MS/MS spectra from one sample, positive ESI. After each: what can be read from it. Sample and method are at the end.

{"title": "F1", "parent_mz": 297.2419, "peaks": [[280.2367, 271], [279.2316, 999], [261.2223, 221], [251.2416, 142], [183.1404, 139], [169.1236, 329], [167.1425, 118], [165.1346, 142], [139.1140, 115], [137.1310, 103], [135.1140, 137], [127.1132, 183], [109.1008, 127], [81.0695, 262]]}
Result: Ion formula C18H33O3+; adduct and structure open. RT = 6.2 min

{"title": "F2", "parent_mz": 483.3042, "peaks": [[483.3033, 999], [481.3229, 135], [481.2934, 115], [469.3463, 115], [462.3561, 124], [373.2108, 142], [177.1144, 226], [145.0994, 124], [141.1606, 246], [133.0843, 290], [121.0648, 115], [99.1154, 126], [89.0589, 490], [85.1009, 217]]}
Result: Fragments with one fitting formula: 121.0648 C8H9O+, 89.0589 C4H9O2+, 85.1009 C6H13+. RT = 6.0 min

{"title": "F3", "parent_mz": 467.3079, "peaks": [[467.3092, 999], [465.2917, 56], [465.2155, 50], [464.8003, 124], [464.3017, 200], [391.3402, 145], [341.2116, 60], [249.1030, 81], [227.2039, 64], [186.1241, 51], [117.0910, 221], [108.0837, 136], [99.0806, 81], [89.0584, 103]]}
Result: Fragments with one fitting formula: 117.0910 C6H13O2+, 99.0806 C6H11O+. RT = 6.2 min

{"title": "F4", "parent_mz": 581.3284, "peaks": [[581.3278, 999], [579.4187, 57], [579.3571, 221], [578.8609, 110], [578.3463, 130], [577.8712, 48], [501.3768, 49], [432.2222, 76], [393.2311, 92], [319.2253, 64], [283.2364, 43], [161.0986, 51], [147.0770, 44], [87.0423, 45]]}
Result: Ion formula C29H50NaO10+; adduct and structure open. A better scan would help confirm this. RT = 6.2 min

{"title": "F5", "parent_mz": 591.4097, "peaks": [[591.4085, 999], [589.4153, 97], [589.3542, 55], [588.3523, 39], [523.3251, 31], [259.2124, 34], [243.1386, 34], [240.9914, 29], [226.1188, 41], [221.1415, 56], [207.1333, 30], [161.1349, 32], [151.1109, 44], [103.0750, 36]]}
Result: Fragments with one fitting formula: 103.0750 C5H11O2+. RT = 6.0 min

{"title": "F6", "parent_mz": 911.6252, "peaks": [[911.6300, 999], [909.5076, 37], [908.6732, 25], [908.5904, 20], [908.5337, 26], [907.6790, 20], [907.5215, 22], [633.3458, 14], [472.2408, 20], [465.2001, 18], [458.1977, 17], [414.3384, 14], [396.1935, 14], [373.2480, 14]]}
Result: Best ion formula, uncertain: C45H92NaO16+. Another ion of the same compound would help confirm this. RT = 6.1 min

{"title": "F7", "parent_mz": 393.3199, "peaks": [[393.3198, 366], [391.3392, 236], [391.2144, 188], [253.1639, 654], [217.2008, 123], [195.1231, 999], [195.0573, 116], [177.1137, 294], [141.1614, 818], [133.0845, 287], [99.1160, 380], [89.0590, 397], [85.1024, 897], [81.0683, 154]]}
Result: Fragments with one fitting formula: 99.1160 C7H15+, 89.0590 C4H9O2+. RT = 6.1 min

{"title": "F8", "parent_mz": 437.3460, "peaks": [[435.2701, 206], [435.2391, 183], [433.1952, 146], [297.1900, 456, "C13H29O7+"], [253.1666, 176], [239.1482, 909, "C10H23O6+"], [199.2043, 163, "C13H27O+"], [191.1862, 140], [165.0162, 130], [141.1633, 999, "C10H21+"], [133.0858, 689, "C6H13O3+"], [121.1000, 166], [89.0600, 276, "C4H9O2+"], [85.1018, 253, "C6H13+"]]}
Result: Ion C23H49O7+, likely [M+H]+ of C23H48O7; structure open. Confidence 0.75. RT = 6.1 min.
Candidates for C23H48O7 [M+H]+, with the chance of each: CCCCCCCCCCCOCCOCCOCCOCCOCCOCCO: 0.20; CCCCCCCCCCCCOCC(O)COCCOCCOCCOCCO: 0.04; CCCCCCOCCOCCOCCCOCCOCCOCCCCCCO: 0.03; none of these: 0.73

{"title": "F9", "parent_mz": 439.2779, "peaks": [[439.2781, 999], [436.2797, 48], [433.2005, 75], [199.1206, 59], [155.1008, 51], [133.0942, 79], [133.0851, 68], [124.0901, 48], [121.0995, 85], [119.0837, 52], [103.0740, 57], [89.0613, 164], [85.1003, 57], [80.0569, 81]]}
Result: No annotation. RT = 6.0 min

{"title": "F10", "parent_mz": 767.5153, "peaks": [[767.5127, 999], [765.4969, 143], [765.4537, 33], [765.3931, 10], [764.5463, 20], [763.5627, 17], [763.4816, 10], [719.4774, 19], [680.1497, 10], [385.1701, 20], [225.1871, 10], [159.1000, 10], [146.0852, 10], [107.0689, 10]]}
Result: Best ion formula, uncertain: C37H76NaO14+. Another ion of the same compound would help confirm this. RT = 6.0 min

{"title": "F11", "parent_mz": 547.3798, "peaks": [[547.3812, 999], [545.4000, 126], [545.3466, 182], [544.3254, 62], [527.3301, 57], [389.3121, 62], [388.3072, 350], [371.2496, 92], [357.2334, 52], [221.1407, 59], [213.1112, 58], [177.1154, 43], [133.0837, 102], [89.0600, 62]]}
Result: Fragments with one fitting formula: 89.0600 C4H9O2+. RT = 6.0 min

{"title": "F12", "parent_mz": 889.6438, "peaks": [[889.6384, 145, "precursor"], [523.3884, 134], [472.2407, 98], [465.3470, 111], [408.3028, 121, "C28H40O2+•"], [407.3104, 116], [349.2636, 193], [292.2277, 72], [291.2162, 158, "C15H31O5+"], [233.1723, 562], [175.1326, 999, "C9H19O3+"], [157.1188, 71], [117.0905, 762, "C6H13O2+"], [115.0719, 116]]}
Result: Tentatively CC(O)COC(C)COC(C)COC(C)COC(C)COC(C)COC(C)COC(C)COC(C)COC(C)COC(C)COC(C)COC(C)COC(C)COC(C)CO (C45H92O16, [M+H]+). A better scan would help confirm this. Confidence 0.65. RT = 6.2 min.
Candidates for C45H92O16 [M+H]+, with the chance of each: CC(O)COC(C)COC(C)COC(C)COC(C)COC(C)COC(C)COC(C)COC(C)COC(C)COC(C)COC(C)COC(C)COC(C)COC(C)CO: 0.65; none of these: 0.35

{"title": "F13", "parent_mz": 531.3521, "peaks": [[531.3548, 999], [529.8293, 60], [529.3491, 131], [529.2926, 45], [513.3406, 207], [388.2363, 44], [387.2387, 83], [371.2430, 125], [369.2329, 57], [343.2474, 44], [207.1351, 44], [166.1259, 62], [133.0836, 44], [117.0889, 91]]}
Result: Neutral losses: H2O to 513.3406. RT = 6.1 min

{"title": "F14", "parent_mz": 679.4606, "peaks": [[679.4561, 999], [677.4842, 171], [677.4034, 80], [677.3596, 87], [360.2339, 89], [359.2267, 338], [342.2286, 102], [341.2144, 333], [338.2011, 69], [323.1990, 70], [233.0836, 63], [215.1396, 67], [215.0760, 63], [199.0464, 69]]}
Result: Best ion formula, uncertain: C33H68NaO12+. Another ion of the same compound would help confirm this. RT = 6.0 min

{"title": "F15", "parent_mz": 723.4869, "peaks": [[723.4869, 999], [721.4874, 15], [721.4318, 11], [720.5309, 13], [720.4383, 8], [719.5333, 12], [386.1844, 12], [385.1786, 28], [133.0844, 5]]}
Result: Best ion formula, uncertain: C35H72NaO13+. Another ion of the same compound would help confirm this. RT = 6.0 min
